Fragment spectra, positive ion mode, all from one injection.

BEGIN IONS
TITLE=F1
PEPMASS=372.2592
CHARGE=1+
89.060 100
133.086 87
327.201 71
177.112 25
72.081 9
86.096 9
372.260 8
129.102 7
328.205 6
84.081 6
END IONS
Losses from the precursor: C2H7N to 327.201. Peaks explained: 133.086 C6H13O3+, 89.060 C4H9O2+. Likely formula C16H34O8 ([M+NH4]+, ion C16H38NO8+). Class: Organooxygen compounds. Retention time: 2.3 min.
Structure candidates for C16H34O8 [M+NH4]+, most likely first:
  CCOCCOCCOCCOCCOCCOCCOCCO 0.30
  CCC(O)COCCOCCOCCOCCOCCOCCO 0.05
  not listed 0.65

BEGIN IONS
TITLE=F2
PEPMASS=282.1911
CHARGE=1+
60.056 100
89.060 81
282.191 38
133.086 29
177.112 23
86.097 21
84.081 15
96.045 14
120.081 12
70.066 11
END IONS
The ion is C12H28NO6+. Class: Organooxygen compounds. A better scan would help confirm this. Retention time: 2.3 min.

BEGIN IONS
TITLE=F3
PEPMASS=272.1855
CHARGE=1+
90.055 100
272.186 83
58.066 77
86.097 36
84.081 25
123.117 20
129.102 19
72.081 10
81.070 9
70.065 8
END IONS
Likely formula C14H25NO4 ([M+H]+, ion C14H26NO4+). Retention time: 2.2 min.
Structure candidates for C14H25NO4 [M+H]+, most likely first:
  CC1(C)CC(OC(=O)CCCC(=O)O)CC(C)(C)N1 0.28
  COC(=O)CCC(=O)OC1CC(C)(C)NC(C)(C)C1 0.18
  CC(CC(=O)OC1CC(C)(C)NC(C)(C)C1)C(=O)O 0.04
  not listed 0.50

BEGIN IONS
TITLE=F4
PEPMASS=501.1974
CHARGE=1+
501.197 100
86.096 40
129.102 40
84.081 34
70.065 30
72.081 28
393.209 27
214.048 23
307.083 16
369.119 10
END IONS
Low-mass fragments fit 86.096 C5H12N+, 84.081 C5H10N+, 70.065 C4H8N+. Candidate ion formulas, none certain: C24H29N4O8+, score 0.12. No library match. Retention time: 2.3 min.

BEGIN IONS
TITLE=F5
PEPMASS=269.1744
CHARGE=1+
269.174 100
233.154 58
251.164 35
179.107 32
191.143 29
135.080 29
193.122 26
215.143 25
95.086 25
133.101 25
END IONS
Losses from the precursor: H2O to 251.164, 2 H2O to 233.154, 3 H2O to 215.143. Low-mass fragments fit 133.101 C10H13+, 95.086 C7H11+. No confident formula. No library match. Retention time: 2.3 min.

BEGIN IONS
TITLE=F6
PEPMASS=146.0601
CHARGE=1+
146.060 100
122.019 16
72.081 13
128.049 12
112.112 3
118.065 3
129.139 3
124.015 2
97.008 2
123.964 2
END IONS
Losses from the precursor: H2O to 128.049, CO to 118.065. The ion is C9H8NO+. Retention time: 2.3 min.

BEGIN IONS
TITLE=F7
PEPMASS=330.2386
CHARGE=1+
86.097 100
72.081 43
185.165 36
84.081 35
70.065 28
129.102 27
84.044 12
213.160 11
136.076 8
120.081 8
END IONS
Likely formula C16H31N3O4 ([M+H]+, ion C16H32N3O4+). Retention time: 2.3 min.
Structure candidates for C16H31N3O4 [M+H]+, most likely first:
  Leu-Val-Val, CC(C)CC(N)C(=O)NC(C(=O)NC(C(=O)O)C(C)C)C(C)C 0.11
  Ile-Val-Val, CCC(C)C(N)C(=O)NC(C(=O)NC(C(=O)O)C(C)C)C(C)C 0.05
  Val-Ile-Val, CCC(C)C(NC(=O)C(N)C(C)C)C(=O)NC(C(=O)O)C(C)C 0.05
  Val-Leu-Val, CC(C)CC(NC(=O)C(N)C(C)C)C(=O)NC(C(=O)O)C(C)C 0.03
  not listed 0.76

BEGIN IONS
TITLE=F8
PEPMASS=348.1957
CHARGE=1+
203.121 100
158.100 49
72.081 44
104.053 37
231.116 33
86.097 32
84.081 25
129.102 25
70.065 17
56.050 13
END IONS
Peaks explained: 203.121 C9H19N2OS+, 158.100 C8H16NS+, 72.081 C4H10N+. [M+H]+ of C15H29N3O4S; a weak lead is Met-Val-Val, CSCCC(N)C(=O)NC(C(=O)NC(C(=O)O)C(C)C)C(C)C or something close to it. Class: Carboxylic acids and derivatives. Retention time: 2.3 min.
Structure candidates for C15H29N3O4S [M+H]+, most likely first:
  Met-Val-Val, CSCCC(N)C(=O)NC(C(=O)NC(C(=O)O)C(C)C)C(C)C 0.63
  not listed 0.37

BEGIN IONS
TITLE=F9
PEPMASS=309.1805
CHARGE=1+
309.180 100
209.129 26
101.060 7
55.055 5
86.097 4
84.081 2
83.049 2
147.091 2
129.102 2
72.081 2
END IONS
Best ion formula, uncertain: C16H25N2O4+. Possibly formed in the source. Retention time: 2.4 min.

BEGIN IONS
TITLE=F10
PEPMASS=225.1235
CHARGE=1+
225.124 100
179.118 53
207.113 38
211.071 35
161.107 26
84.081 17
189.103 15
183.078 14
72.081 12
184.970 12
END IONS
Losses from the precursor: H2O to 207.113, 2 H2O to 189.103, CH2O2 to 179.118, CH2O2 + H2O to 161.107. Likely formula C11H16N2O3 ([M+H]+, ion C11H17N2O3+). Retention time: 2.1 min.

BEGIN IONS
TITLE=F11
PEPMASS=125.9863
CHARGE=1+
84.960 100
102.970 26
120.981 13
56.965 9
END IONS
Reads as calcium adduct ion (CaC3H4NO2+). Retention time: 2.3 min.

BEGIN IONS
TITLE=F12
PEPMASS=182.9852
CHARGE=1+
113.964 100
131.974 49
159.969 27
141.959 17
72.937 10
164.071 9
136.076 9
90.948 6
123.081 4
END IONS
Reads as inorganic or metal-containing ion. Retention time: 2.3 min.

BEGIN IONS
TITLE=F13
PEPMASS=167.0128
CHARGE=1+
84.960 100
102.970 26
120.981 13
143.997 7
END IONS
Reads as inorganic or metal-containing ion. Retention time: 2.3 min.

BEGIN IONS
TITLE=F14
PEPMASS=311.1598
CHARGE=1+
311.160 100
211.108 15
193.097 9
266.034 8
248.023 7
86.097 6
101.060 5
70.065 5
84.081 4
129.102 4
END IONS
Best ion formula, uncertain: C15H23N2O5+. The call may need more than this one scan. Retention time: 2.3 min.

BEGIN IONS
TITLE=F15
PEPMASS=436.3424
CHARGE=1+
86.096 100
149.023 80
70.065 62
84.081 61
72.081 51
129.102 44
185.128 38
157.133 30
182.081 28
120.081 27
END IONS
Best ion formula, uncertain: C26H46NO4+. Class: Benzene and substituted derivatives. A better scan would help confirm this. Retention time: 2.4 min.

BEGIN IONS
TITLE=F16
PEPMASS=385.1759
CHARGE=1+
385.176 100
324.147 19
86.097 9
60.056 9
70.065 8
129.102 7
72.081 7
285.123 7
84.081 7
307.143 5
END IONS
Low-mass fragments fit 86.097 C5H12N+, 72.081 C4H10N+, 70.065 C4H8N+. Candidate ion formulas, none certain: C21H25N2O5+, score 0.71. The first would be C21H24N2O5 as [M+H]+. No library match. Retention time: 2.2 min.

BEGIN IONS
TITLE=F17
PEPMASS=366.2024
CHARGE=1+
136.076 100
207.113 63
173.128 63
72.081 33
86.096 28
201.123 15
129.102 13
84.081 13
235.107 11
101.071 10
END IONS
[M+H]+ of C18H27N3O5; a weak lead is Thr-Val-Phe, CC(C)C(NC(=O)C(N)C(C)O)C(=O)NC(Cc1ccccc1)C(=O)O or something close to it. Class: Polypeptides. Retention time: 2.4 min.
Structure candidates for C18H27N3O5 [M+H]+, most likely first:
  Thr-Val-Phe, CC(C)C(NC(=O)C(N)C(C)O)C(=O)NC(Cc1ccccc1)C(=O)O 0.58
  Val-Thr-Phe, CC(C)C(N)C(=O)NC(C(=O)NC(Cc1ccccc1)C(=O)O)C(C)O 0.03
  not listed 0.39

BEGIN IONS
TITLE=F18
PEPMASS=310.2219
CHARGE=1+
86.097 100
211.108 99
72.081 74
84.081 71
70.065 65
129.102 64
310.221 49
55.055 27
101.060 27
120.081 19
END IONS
Low-mass fragments fit 86.097 C5H12N+, 84.081 C5H10N+, 72.081 C4H10N+. No confident formula. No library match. Retention time: 2.3 min.

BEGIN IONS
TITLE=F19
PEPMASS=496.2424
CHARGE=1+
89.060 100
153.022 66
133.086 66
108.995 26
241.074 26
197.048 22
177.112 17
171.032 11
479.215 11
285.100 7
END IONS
Losses from the precursor: NH3 to 479.215. Best ion formula, uncertain: C25H35N3NaO6+. Another ion of the same compound would help confirm this. Retention time: 2.3 min.

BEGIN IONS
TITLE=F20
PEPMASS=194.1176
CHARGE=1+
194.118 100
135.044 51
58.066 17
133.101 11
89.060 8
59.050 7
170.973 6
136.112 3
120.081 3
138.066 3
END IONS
Losses from the precursor: C3H9N to 135.044. Best ion formula, uncertain: C11H16NO2+. Retention time: 2.4 min.
Structure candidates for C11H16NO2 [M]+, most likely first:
  (3-carboxyphenyl)methyl-trimethylazanium, C[N+](C)(C)Cc1cccc(C(=O)O)c1 0.40
  (4-carboxyphenyl)methyl-trimethylazanium, C[N+](C)(C)Cc1ccc(C(=O)O)cc1 0.05
  not listed 0.55

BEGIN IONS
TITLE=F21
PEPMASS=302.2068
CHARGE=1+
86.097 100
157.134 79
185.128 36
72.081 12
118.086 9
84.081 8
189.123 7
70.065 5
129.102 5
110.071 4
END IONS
Fragments: 185.128 C9H17N2O2+, 157.134 C8H17N2O+, 86.097 C5H12N+, 72.081 C4H10N+. [M+H]+ of C14H27N3O4; a weak lead is Ala-Ile-Val, CCC(C)C(NC(=O)C(C)N)C(=O)NC(C(=O)O)C(C)C or something close to it. Retention time: 2.1 min.
Structure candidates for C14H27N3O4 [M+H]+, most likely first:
  Ala-Ile-Val, CCC(C)C(NC(=O)C(C)N)C(=O)NC(C(=O)O)C(C)C 0.58
  Ala-Leu-Val, CC(C)CC(NC(=O)C(C)N)C(=O)NC(C(=O)O)C(C)C 0.06
  not listed 0.36

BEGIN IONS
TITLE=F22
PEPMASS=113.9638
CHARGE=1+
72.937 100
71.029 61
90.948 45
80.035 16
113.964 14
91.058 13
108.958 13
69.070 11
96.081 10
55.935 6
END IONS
Reads as iron adduct ion (FeC2H4NO+). Retention time: 2.2 min.

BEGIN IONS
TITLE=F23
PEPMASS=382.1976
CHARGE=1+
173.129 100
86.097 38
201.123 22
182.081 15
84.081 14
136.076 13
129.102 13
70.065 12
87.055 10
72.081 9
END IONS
Fragment formulas: 173.129 C8H17N2O2+, 86.097 C5H12N+. Likely formula C18H27N3O6 ([M+H]+, ion C18H28N3O6+). Class: Polypeptides. Retention time: 2.2 min.
Structure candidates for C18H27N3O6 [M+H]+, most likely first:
  Ser-Leu-Tyr, CC(C)CC(NC(=O)C(N)CO)C(=O)NC(Cc1ccc(O)cc1)C(=O)O 0.30
  Ser-Ile-Tyr, CCC(C)C(NC(=O)C(N)CO)C(=O)NC(Cc1ccc(O)cc1)C(=O)O 0.12
  not listed 0.58

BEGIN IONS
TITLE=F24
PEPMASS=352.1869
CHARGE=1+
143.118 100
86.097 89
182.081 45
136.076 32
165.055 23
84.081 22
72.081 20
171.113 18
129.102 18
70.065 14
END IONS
[M+H]+ of C17H25N3O5; a weak lead is Gly-Ile-Tyr, CCC(C)C(NC(=O)CN)C(=O)NC(Cc1ccc(O)cc1)C(=O)O or something close to it. Retention time: 2.2 min.
Structure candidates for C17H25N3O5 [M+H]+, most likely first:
  Gly-Leu-Tyr, CC(C)CC(NC(=O)CN)C(=O)NC(Cc1ccc(O)cc1)C(=O)O 0.07
  Gly-Ile-Tyr, CCC(C)C(NC(=O)CN)C(=O)NC(Cc1ccc(O)cc1)C(=O)O 0.06
  Ile-Gly-Tyr, CCC(C)C(N)C(=O)NCC(=O)NC(Cc1ccc(O)cc1)C(=O)O 0.06
  Leu-Gly-Tyr, CC(C)CC(N)C(=O)NCC(=O)NC(Cc1ccc(O)cc1)C(=O)O 0.05
  not listed 0.76

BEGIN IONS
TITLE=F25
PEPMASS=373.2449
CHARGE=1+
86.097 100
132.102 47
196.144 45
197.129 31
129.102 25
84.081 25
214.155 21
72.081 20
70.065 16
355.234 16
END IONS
Losses from the precursor: H2O to 355.234. [M+H]+ of C17H32N4O5; a weak lead is Gln-Leu-Ile, CCC(C)C(NC(=O)C(CC(C)C)NC(=O)C(N)CCC(N)=O)C(=O)O or something close to it. Retention time: 2.4 min.
Structure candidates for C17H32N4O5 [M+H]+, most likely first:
  Gln-Ile-Leu, CCC(C)C(NC(=O)C(N)CCC(N)=O)C(=O)NC(CC(C)C)C(=O)O 0.08
  Gln-Leu-Ile, CCC(C)C(NC(=O)C(CC(C)C)NC(=O)C(N)CCC(N)=O)C(=O)O 0.05
  Gln-Leu-Leu, CC(C)CC(NC(=O)C(CC(C)C)NC(=O)C(N)CCC(N)=O)C(=O)O 0.05
  not listed 0.82

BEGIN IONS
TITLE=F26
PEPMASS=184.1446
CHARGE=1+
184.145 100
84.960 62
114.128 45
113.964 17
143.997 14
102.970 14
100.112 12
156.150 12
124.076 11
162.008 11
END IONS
Losses from the precursor: CO to 156.150. Fragment formulas: 114.128 C7H16N+, 100.112 C6H14N+. Best ion formula, uncertain: C9H18N3O+. Retention time: 2.4 min.

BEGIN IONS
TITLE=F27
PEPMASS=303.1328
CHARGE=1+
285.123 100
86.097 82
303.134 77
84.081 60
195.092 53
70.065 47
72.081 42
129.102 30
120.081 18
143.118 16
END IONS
Losses from the precursor: H2O to 285.123. [M+H]+ of C16H18N2O4; best candidate, uncertain: Aspergillspin B, OCC(O)C(O)CC(O)c1nccc2c1[nH]c1ccccc12. A better scan would help confirm this. Retention time: 2.2 min.
Structure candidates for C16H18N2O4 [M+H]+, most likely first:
  Aspergillspin B, OCC(O)C(O)CC(O)c1nccc2c1[nH]c1ccccc12 0.59
  not listed 0.41

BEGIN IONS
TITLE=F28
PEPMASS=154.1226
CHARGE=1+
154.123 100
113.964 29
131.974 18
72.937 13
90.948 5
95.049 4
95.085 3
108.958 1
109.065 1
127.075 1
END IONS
Losses from the precursor: C3H9N to 95.049. The ion is C9H16NO+. Retention time: 2.2 min.

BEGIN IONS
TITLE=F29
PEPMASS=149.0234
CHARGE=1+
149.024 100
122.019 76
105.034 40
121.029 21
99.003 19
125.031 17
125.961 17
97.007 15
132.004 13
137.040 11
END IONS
Losses from the precursor: CO to 121.029, CO2 to 105.034. Best ion formula, uncertain: C8H5O3+. A better scan would help confirm this. Retention time: 2.4 min.

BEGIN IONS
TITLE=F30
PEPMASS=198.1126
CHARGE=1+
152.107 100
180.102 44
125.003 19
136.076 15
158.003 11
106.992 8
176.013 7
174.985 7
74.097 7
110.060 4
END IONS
Losses from the precursor: H2O to 180.102, CH2O2 to 152.107. Likely formula C10H15NO3 ([M+H]+, ion C10H16NO3+). Retention time: 2.4 min.

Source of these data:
Organism: Homo sapiens
MS platform: Q Exactive
Method: C18 RP UHPLC positive, Q Exactive
Material: stool
Treatment: stored in buffer
Study: Neurogerm Core buffer-stored samples.
